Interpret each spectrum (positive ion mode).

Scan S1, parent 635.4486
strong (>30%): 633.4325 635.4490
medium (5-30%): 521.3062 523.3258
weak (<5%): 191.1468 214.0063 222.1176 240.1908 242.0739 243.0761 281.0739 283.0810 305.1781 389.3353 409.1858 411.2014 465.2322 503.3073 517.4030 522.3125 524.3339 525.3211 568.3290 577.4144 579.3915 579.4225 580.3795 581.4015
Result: Best ion formula, uncertain: C35H64NaO8+. This ion alone may not settle the call. It comes off at 10.2 min.

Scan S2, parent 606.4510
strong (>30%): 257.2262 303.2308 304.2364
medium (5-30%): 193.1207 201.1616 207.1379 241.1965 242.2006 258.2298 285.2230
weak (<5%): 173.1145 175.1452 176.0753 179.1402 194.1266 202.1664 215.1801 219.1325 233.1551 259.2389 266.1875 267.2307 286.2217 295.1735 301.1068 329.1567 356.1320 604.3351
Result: Best ion formula, uncertain: C39H60NO4+. A better scan would help confirm this. It comes off at 10.2 min.
Assigned peaks: 303.2308 C20H31O2+; 257.2262 C19H29+; 207.1379 C13H19O2+

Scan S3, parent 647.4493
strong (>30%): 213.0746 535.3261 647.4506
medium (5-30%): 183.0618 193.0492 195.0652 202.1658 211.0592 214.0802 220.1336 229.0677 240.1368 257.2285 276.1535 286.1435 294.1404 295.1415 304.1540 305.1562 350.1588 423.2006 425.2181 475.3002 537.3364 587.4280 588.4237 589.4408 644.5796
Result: C36H64NaO8+; most likely C36H64O8 as [M+Na]+. No structure assigned. A better scan would help confirm this. It comes off at 10.3 min.
Assigned peaks: 647.4506 precursor; 589.4408 C34H62NaO6+; 587.4280 C34H60NaO6+; 535.3261 C28H48NaO8+; 423.2006 C20H32NaO8+; 229.0677 C8H14NaO6+; 213.0746 C10H13O5+; 211.0592 C10H11O5+; 195.0652 C10H11O4+; 193.0492 C10H9O4+; 183.0618 C7H12NaO4+

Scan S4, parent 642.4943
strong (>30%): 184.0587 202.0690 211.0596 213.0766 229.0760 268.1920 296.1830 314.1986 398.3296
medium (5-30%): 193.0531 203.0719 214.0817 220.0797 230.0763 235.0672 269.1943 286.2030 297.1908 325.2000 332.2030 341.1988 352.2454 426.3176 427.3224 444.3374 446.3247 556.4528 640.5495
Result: Best ion formula, uncertain: C36H68NO8+. This ion alone may not settle the call. It comes off at 10.3 min.

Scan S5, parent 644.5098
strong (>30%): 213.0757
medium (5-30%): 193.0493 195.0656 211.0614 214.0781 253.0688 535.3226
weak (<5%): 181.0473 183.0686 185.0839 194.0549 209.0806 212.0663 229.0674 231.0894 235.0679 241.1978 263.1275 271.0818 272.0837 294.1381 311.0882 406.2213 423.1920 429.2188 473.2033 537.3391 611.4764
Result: Best ion formula, uncertain: C36H70NO8+. A better scan would help confirm this. It comes off at 10.3 min.
Assigned peaks: 213.0757 C10H13O5+; 195.0656 C10H11O4+; 193.0493 C10H9O4+

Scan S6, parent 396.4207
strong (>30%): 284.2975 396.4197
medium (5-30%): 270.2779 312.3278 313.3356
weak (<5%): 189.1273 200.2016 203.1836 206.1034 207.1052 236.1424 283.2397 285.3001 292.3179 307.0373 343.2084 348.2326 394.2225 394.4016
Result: Best ion formula, uncertain: C26H54NO+. A better scan would help confirm this. It comes off at 10.3 min.

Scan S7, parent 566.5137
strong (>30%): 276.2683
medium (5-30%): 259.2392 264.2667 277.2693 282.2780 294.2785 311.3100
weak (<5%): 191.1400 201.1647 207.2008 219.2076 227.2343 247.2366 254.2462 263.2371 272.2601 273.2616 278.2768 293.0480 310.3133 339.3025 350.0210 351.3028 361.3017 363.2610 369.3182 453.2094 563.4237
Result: Composition C35H68NO4+; not identified further. A better scan would help confirm this. It comes off at 10.3 min.
Assigned peaks: 294.2785 C19H36NO+; 282.2780 C18H36NO+; 276.2683 C19H34N+

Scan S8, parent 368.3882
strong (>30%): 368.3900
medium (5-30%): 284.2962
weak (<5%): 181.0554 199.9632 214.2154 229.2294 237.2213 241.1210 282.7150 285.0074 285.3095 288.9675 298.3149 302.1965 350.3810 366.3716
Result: Best ion formula, uncertain: C24H50NO+. It comes off at 10.4 min.

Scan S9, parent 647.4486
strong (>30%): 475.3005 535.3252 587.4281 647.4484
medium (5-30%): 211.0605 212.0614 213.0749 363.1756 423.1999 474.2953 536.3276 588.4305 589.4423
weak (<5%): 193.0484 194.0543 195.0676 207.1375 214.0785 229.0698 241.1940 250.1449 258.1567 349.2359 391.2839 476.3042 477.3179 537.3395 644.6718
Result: C36H64NaO8+; most likely C36H64O8 as [M+Na]+. No structure assigned. It comes off at 10.4 min.
Assigned peaks: 647.4484 precursor; 589.4423 C34H62NaO6+; 587.4281 C34H60NaO6+; 535.3252 C28H48NaO8+; 477.3179 C26H46NaO6+; 475.3005 C26H44NaO6+; 474.2953 C26H43NaO6+•; 423.1999 C20H32NaO8+; 391.2839 C24H39O4+; 241.1940 C18H25+; 229.0698 C10H13O6+; 213.0749 C10H13O5+; 211.0605 C10H11O5+; 207.1375 C13H19O2+; 193.0484 C10H9O4+

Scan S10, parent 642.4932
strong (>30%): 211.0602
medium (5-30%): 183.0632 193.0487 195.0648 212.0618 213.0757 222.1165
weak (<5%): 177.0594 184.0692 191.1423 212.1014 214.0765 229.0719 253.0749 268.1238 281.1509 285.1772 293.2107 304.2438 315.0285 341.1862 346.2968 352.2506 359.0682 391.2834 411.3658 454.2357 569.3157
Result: C36H68NO8+; most likely C36H64O8 as [M+NH4]+. No structure assigned. This ion alone may not settle the call. It comes off at 10.4 min.
Assigned peaks: 213.0757 C10H13O5+; 211.0602 C10H11O5+; 195.0648 C10H11O4+; 193.0487 C10H9O4+

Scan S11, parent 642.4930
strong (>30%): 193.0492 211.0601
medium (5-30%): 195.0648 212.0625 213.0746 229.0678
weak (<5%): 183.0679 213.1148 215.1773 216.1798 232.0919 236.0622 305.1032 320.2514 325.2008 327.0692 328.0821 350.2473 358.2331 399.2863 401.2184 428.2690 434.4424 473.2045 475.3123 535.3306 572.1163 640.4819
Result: C36H68NO8+; most likely C36H64O8 as [M+NH4]+. No structure assigned. This ion alone may not settle the call. It comes off at 10.4 min.
Assigned peaks: 213.0746 C10H13O5+; 211.0601 C10H11O5+; 195.0648 C10H11O4+; 193.0492 C10H9O4+

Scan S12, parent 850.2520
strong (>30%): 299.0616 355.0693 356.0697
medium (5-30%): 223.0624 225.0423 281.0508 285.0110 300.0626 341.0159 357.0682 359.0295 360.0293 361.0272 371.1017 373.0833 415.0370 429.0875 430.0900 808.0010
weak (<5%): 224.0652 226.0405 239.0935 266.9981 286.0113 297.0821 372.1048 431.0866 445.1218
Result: Likely siloxane background ion. It comes off at 10.4 min.

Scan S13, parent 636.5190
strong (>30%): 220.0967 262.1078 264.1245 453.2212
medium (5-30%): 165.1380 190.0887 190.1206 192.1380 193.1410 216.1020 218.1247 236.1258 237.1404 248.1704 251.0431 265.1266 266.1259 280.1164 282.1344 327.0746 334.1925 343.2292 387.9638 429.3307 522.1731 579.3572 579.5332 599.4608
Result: Best ion formula, uncertain: C38H70NO6+. A better scan would help confirm this. It comes off at 10.5 min.

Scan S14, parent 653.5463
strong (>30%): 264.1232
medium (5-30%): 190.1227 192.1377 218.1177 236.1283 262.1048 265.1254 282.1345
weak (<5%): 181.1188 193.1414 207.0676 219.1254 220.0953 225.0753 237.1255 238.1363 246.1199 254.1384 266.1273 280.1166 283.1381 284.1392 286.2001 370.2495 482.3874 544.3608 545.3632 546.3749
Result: Best ion formula, uncertain: C38H73N2O6+. This ion alone may not settle the call. It comes off at 10.5 min.
Assigned peaks: 282.1345 C14H20NO5+; 264.1232 C14H18NO4+; 236.1283 C13H18NO3+; 218.1177 C13H16NO2+; 192.1377 C12H18NO+; 190.1227 C12H16NO+

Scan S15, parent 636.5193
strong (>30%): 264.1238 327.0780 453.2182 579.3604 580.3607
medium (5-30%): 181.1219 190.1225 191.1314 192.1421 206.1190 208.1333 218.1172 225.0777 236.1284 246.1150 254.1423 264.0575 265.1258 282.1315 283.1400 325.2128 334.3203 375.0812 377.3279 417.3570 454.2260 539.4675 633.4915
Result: Best ion formula, uncertain: C38H70NO6+. A better scan would help confirm this. It comes off at 10.5 min.

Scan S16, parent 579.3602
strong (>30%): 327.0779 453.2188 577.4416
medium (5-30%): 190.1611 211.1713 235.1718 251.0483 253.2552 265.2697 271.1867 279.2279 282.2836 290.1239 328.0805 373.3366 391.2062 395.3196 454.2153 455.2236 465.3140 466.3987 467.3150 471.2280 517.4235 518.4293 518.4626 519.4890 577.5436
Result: Best ion formula, uncertain: C36H52O4P+. It comes off at 10.5 min.

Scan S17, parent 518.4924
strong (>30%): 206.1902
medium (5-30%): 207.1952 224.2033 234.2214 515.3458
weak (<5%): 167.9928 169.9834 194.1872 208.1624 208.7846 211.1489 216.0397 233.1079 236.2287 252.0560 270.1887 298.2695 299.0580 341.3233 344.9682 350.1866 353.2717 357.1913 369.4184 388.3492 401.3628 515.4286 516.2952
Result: Tentatively the lipid Cer 34:2;O2 (C34H65NO3, [M+H-H2O]+). A better scan would help confirm this. It comes off at 10.6 min.
Assigned peaks: 234.2214 C16H28N+; 206.1902 C14H24N+

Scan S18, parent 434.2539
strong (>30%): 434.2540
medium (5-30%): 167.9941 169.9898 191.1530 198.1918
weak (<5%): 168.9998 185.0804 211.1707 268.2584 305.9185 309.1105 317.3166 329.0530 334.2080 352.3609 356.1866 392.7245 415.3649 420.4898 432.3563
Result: Best ion formula, uncertain: C24H36NO6+. A better scan would help confirm this. It comes off at 10.6 min.

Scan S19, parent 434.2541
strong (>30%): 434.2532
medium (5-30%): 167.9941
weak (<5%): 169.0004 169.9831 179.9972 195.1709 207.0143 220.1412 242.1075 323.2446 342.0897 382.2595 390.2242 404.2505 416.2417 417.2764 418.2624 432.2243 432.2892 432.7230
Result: Best ion formula, uncertain: C24H36NO6+. A better scan would help confirm this. It comes off at 10.6 min.

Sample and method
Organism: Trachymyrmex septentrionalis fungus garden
MS platform: maXis
Material: fungus garden
Method: C18 reversed phase, ESI, maXis Q-TOF
Extract: dichloromethane/methanol
Dataset: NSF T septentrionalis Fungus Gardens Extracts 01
